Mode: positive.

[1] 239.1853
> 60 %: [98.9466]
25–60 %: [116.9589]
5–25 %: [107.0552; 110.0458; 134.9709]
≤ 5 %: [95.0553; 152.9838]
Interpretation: Likely inorganic or metal-containing ion. Confidence 0.80. Retention time: 4.7 min.

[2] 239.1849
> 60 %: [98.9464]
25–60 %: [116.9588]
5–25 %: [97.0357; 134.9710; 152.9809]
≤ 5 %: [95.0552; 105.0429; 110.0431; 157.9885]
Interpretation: Likely inorganic or metal-containing ion. Confidence 0.80. Retention time: 4.7 min.

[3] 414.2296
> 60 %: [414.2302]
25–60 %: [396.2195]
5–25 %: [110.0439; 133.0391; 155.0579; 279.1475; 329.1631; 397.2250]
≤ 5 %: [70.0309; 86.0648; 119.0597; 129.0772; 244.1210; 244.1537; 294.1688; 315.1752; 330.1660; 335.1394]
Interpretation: Neutral losses: H2O to 396.2195. Fragments with one fitting formula: 119.0597 C7H7N2+. Retention time: 4.8 min.

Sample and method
Organism or sample type: Paenibacillus
Mass spectrometer: impact HD
Material: bacterial culture extract
Time: 48 h
Treatment: no additive
Medium: Nutrient Broth
Data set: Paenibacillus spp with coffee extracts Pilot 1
Tags: Paenibacillus, Coffee
MassIVE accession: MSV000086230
